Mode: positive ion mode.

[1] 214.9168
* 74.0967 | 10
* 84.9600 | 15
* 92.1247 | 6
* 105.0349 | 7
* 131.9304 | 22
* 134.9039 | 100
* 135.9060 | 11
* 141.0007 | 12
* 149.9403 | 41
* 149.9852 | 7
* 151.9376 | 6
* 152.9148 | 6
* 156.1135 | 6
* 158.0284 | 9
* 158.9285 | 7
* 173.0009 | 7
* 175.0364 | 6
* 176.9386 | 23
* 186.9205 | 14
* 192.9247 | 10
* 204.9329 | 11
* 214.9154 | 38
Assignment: Likely inorganic or metal-containing ion. RT = 9 s

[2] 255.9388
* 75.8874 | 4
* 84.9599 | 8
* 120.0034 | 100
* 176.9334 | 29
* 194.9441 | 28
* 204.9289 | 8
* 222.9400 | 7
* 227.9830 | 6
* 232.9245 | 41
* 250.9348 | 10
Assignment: Likely inorganic or metal-containing ion. RT = 14 s

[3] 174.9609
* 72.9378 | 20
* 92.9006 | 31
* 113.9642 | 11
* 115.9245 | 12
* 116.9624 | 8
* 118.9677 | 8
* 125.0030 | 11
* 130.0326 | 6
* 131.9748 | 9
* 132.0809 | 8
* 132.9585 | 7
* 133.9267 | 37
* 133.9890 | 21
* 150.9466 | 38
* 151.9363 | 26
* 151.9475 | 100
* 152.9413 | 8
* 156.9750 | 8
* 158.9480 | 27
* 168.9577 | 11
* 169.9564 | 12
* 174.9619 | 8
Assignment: Likely inorganic or metal-containing ion. RT = 18 s

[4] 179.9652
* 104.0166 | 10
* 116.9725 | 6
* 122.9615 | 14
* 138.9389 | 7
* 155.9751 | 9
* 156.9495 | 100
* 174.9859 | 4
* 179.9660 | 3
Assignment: Likely inorganic or metal-containing ion. RT = 19 s

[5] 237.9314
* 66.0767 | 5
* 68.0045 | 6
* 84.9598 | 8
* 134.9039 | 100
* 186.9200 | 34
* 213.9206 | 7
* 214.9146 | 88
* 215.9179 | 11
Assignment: Likely inorganic or metal-containing ion. RT = 27 s

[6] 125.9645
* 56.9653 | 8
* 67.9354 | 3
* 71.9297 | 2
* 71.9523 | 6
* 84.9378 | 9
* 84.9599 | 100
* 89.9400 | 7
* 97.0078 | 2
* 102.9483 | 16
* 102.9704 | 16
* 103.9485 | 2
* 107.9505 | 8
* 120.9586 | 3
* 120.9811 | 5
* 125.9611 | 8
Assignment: Likely inorganic or metal-containing ion. RT = 47 s

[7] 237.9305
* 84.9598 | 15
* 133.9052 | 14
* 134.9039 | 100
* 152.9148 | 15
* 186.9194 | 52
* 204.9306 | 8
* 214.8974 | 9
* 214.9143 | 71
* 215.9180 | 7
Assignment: Likely inorganic or metal-containing ion. RT = 77 s

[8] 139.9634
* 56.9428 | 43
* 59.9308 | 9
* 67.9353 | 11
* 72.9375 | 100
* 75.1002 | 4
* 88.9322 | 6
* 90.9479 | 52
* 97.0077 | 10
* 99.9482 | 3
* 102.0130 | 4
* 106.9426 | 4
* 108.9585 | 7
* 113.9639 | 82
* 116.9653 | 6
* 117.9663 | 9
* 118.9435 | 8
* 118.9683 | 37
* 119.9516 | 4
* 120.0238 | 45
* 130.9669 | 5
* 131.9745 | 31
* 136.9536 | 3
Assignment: Likely inorganic or metal-containing ion. RT = 94 s

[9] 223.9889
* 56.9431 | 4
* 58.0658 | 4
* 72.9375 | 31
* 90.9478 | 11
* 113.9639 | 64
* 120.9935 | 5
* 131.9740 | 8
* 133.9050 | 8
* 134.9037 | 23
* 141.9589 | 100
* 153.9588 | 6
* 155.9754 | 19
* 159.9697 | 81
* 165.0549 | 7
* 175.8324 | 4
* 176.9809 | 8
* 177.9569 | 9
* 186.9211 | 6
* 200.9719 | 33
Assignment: Likely inorganic or metal-containing ion. RT = 128 s

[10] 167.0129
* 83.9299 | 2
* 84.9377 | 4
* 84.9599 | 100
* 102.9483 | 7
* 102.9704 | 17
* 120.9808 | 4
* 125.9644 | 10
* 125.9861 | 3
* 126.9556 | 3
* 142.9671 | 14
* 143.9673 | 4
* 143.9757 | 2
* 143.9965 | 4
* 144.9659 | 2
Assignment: Likely inorganic or metal-containing ion. RT = 155 s

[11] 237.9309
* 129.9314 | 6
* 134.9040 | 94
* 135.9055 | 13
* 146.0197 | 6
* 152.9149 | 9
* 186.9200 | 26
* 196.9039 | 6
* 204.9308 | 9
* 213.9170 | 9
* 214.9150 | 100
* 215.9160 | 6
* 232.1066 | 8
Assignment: Likely inorganic or metal-containing ion. RT = 161 s

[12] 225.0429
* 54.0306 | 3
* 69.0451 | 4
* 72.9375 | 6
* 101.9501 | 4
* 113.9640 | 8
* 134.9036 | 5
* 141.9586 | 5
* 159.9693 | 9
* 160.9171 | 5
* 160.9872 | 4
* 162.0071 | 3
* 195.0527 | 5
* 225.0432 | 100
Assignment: Likely inorganic or metal-containing ion. RT = 197 s

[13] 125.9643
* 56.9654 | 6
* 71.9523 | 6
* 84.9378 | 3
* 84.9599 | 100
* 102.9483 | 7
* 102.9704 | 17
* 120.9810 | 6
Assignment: Likely inorganic or metal-containing ion. RT = 269 s

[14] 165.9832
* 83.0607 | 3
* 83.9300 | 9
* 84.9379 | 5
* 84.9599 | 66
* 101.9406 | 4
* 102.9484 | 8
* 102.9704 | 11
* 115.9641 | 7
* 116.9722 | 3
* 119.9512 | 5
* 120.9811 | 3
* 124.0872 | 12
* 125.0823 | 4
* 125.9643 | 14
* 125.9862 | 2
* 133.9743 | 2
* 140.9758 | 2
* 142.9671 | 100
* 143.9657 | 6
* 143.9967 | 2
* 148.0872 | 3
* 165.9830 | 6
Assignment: Likely inorganic or metal-containing ion. RT = 391 s

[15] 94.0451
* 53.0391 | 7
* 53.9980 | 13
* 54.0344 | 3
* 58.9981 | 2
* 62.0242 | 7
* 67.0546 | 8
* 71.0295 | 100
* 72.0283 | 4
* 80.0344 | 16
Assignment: No confident match or formula. RT = 394 s

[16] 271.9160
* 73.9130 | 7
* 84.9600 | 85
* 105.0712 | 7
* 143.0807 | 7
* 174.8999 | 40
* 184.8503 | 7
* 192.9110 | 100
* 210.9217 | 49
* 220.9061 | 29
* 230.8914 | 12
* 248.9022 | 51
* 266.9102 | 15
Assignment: Likely inorganic or metal-containing ion. RT = 410 s

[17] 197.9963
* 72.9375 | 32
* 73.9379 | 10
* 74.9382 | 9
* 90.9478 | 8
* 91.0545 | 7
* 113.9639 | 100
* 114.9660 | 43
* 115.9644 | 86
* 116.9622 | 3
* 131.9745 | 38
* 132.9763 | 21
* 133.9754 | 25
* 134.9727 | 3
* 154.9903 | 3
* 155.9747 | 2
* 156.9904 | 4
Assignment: Likely inorganic or metal-containing ion. RT = 423 s

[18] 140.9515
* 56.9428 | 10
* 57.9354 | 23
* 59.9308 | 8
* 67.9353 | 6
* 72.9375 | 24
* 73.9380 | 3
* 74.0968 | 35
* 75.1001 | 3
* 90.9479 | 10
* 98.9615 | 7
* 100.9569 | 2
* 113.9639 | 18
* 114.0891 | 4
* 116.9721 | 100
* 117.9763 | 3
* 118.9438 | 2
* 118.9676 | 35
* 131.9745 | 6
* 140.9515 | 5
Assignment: Likely inorganic or metal-containing ion. RT = 448 s

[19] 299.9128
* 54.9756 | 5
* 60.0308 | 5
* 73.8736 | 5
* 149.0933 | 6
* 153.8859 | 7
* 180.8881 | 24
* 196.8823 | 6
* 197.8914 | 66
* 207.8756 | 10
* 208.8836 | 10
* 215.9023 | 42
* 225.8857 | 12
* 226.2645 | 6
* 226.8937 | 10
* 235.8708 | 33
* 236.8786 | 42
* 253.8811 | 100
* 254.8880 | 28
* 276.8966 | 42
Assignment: Likely inorganic or metal-containing ion. RT = 484 s

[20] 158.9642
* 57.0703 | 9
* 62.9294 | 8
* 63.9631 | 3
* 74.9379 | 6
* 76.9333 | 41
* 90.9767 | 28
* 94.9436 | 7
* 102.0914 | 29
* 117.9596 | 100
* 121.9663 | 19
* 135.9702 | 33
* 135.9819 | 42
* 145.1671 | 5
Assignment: Likely inorganic or metal-containing ion. RT = 544 s

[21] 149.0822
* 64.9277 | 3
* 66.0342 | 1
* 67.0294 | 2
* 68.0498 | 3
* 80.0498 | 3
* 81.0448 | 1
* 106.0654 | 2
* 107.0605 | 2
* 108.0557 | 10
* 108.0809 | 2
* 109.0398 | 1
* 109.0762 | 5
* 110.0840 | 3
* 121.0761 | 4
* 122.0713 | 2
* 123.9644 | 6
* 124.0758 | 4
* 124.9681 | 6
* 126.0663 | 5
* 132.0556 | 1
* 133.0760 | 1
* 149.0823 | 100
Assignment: Composition C7H9N4+; not identified further. RT = 704 s

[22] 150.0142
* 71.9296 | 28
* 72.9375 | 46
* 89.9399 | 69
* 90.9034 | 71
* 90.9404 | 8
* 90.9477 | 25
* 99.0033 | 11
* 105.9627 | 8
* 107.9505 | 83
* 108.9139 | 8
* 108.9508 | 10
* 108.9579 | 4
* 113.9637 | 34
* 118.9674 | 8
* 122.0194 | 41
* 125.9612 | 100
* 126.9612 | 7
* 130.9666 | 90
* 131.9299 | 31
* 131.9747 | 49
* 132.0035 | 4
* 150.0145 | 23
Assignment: Likely inorganic or metal-containing ion. RT = 743 s

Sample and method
Instrument: Q Exactive
Run type: standard
Method: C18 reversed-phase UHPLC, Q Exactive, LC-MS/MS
Material: Sigma chemical standard mixture
Data set: ONR - Primary - Standards
Accession: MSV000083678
